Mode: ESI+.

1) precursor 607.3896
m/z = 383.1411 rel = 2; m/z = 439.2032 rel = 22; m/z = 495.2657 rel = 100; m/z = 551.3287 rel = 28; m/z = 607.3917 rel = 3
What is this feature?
C38H56O4P+; most likely C38H55O4P as [M+H]+. No structure assigned. Likely class: Organic phosphoric acids and derivatives. Observed at 21.1 min.
Peak assignments: 607.3917: precursor | 551.3287: C34H48O4P+ | 495.2657: C30H40O4P+ | 439.2032: C26H32O4P+
Ranked candidates for C38H55O4P [M+H]+: 0.16 CC(C)(C)c1ccc(OP(=O)(Oc2ccc(C(C)(C)C)cc2C(C)(C)C)Oc2ccc(C(C)(C)C)cc2C(C)(C)C)cc1 (in silico) | 0.04 (2-tert-butylphenyl) bis(2,4-ditert-butylphenyl) phosphate, CC(C)(C)c1ccc(OP(=O)(Oc2ccccc2C(C)(C)C)Oc2ccc(C(C)(C)C)cc2C(C)(C)C)c(C(C)(C)C)c1 | 0.80 none of these

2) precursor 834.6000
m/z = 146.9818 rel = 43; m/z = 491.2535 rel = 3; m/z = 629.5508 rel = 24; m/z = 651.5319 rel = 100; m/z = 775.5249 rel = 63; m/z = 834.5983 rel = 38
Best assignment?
Tentative composition C46H86NNaO8P+. Likely class: Glycerophospholipids. Observed at 21.3 min.
Peak assignments: 834.5983: precursor | 775.5249: C43H77NaO8P+ | 629.5508: C41H73O4+ | 146.9818: C2H5NaO4P+

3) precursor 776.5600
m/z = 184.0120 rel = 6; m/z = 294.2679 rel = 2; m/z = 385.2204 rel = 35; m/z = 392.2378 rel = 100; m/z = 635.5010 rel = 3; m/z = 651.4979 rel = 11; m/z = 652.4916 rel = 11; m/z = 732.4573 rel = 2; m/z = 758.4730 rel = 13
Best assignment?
Composition C45H79NO7P+; not identified further. Likely class: Glycerophospholipids. A better scan would help confirm this. Observed at 21.4 min.
Peak assignments: 392.2378: C29H30N+

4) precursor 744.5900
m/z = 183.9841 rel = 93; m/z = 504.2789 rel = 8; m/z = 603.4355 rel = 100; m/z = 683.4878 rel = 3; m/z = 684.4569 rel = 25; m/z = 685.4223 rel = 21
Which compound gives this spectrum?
Tentative composition C42H83NO7P+. A better scan would help confirm this. Some main peaks are unassigned, so the spectrum may be mixed. Observed at 21.4 min.

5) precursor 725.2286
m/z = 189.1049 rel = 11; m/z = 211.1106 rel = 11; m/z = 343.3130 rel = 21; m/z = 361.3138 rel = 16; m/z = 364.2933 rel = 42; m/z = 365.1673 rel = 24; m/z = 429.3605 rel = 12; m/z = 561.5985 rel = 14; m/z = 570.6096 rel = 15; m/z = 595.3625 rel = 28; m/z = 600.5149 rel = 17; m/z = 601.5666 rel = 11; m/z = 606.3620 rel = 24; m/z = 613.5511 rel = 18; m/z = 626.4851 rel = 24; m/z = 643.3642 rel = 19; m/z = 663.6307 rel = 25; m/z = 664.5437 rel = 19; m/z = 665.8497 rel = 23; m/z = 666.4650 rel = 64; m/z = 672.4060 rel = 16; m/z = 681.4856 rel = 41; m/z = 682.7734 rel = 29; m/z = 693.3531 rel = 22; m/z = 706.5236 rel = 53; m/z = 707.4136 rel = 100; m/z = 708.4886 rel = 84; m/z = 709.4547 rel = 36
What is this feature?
Tentative composition C33H41O18+. A better scan would help confirm this. Some main peaks are unassigned, so the spectrum may be mixed. Observed at 21.5 min.

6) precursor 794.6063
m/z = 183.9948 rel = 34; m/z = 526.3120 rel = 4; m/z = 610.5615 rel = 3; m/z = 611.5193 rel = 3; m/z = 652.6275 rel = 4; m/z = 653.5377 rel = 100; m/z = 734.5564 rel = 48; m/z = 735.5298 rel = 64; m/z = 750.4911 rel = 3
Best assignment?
Tentative composition C46H85NO7P+. A better scan would help confirm this. Observed at 21.6 min.
Peak assignments: 735.5298: C43H76O7P+ | 653.5377: C42H71NO4+•

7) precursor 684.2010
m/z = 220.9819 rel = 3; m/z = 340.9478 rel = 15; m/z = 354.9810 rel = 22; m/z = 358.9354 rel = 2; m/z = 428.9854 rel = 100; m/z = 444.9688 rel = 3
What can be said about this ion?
Reads as siloxane background ion. A better scan would help confirm this. Observed at 21.6 min.

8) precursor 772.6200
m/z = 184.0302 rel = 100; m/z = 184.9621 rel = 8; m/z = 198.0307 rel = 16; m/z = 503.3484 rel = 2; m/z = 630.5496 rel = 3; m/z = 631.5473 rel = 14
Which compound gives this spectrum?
Tentatively the lipid PC O-36:2 (C44H86NO7P, [M+H]+). Observed at 21.7 min.
Peak assignments: 198.0307: C8H9NO3P+

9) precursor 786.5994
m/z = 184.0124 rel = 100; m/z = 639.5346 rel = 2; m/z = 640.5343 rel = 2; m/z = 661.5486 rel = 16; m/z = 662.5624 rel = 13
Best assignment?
Tentative composition C44H85NO8P+. Likely class: Glycerophospholipids. A better scan would help confirm this. Observed at 21.7 min.
Peak assignments: 662.5624: C41H77NO3P+

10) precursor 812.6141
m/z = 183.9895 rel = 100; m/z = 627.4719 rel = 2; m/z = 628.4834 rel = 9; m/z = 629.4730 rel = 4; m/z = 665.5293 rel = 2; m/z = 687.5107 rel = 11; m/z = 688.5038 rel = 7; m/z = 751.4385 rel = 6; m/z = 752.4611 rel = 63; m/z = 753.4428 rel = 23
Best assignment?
Tentative composition C46H87NO8P+. A better scan would help confirm this. Some main peaks are unassigned, so the spectrum may be mixed. Observed at 21.9 min.

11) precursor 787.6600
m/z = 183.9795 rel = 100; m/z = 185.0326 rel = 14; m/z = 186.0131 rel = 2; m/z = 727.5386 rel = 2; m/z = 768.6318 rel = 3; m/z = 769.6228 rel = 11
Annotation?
Tentative composition C45H90N2O6P+. The selected precursor is its M+2 isotope peak. Observed at 21.9 min.

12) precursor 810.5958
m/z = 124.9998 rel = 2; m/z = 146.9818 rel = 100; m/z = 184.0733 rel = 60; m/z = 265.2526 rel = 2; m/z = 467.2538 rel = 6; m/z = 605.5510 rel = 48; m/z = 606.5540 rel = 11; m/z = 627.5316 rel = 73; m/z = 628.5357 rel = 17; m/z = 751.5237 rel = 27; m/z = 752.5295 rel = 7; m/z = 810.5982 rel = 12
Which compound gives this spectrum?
Composition C44H86NNaO8P+; not identified further. A better scan would help confirm this. Observed at 21.9 min.
Peak assignments: 810.5982: precursor | 751.5237: C41H77NaO8P+ | 605.5510: C39H73O4+ | 467.2538: C23H41NaO6P+ | 146.9818: C2H5NaO4P+

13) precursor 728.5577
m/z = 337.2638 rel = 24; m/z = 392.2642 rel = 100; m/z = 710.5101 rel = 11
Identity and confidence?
Tentative composition C41H79NO7P+. Observed at 22.0 min.

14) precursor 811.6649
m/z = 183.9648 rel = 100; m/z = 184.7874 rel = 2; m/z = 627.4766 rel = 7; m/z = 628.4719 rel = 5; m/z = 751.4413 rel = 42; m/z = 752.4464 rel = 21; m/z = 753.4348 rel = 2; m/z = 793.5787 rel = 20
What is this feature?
Tentative composition C47H92N2O6P+. A better scan would help confirm this. Some main peaks are unassigned, so the spectrum may be mixed. Observed at 22.1 min.

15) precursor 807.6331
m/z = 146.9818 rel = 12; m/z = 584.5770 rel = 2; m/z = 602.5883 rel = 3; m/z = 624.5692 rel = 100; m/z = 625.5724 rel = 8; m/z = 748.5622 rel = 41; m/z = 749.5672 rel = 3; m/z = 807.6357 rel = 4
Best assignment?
Tentatively the lipid SM 40:2;O2 (C45H89N2O6P, [M+Na]+). Observed at 22.2 min.
Peak assignments: 807.6357: precursor | 748.5622: C42H80NNaO6P+ | 146.9818: C2H5NaO4P+

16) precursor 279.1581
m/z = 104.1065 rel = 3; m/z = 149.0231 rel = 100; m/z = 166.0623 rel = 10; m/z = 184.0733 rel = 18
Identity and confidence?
C16H23O4+; most likely C16H22O4 as [M+H]+. No structure assigned. Likely class: Benzene and substituted derivatives. Observed at 22.3 min.
Peak assignments: 184.0733: C9H12O4+• | 149.0231: C8H5O3+
Ranked candidates for C16H22O4 [M+H]+: 0.30 Dibutyl phthalate, CCCCOC(=O)c1ccccc1C(=O)OCCCC | 0.07 Diisobutyl phthalate, CC(C)COC(=O)c1ccccc1C(=O)OCC(C)C | 0.05 MEHP, CCCCC(CC)COC(=O)c1ccccc1C(=O)O | 0.58 none of these

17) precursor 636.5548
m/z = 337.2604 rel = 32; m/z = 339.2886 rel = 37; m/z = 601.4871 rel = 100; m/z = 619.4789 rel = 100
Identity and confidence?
Tentative composition C39H74NO5+. A better scan would help confirm this. Some main peaks are unassigned, so the spectrum may be mixed. Observed at 22.4 min.

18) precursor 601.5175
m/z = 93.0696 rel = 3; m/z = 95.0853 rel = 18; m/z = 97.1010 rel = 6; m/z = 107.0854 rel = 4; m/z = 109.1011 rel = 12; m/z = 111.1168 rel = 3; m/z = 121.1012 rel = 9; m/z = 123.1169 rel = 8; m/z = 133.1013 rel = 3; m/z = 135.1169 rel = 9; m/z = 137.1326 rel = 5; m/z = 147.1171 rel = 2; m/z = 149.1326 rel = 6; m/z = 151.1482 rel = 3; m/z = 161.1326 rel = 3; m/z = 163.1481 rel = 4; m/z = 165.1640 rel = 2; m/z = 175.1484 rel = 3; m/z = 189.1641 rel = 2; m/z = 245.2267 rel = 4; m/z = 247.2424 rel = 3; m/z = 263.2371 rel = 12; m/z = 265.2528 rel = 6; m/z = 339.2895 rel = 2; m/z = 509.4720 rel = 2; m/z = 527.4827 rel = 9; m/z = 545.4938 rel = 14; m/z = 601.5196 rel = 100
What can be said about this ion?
Tentative composition C39H69O4+. Observed at 22.4 min.
Peak assignments: 601.5196: precursor | 545.4938: C36H65O3+ | 527.4827: C36H63O2+ | 509.4720: C36H61O+ | 339.2895: C21H39O3+ | 265.2528: C18H33O+ | 263.2371: C18H31O+ | 247.2424: C18H31+ | 245.2267: C18H29+ | 189.1641: C14H21+ | 175.1484: C13H19+ | 165.1640: C12H21+ | 163.1481: C12H19+ | 161.1326: C12H17+ | 151.1482: C11H19+ | 149.1326: C11H17+ | 147.1171: C11H15+ | 137.1326: C10H17+ | 135.1169: C10H15+ | 133.1013: C10H13+ | 123.1169: C9H15+ | 121.1012: C9H13+ | 111.1168: C8H15+ | 109.1011: C8H13+ | 107.0854: C8H11+ | 97.1010: C7H13+ | 95.0853: C7H11+ | 93.0696: C7H9+

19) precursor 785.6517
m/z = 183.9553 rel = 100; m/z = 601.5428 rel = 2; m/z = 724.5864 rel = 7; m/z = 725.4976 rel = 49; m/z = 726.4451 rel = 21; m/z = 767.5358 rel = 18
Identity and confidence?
Tentative composition C45H90N2O6P+. Observed at 22.5 min.

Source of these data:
Species: Homo sapiens
Instrument: LTQ Velos ETD
Sample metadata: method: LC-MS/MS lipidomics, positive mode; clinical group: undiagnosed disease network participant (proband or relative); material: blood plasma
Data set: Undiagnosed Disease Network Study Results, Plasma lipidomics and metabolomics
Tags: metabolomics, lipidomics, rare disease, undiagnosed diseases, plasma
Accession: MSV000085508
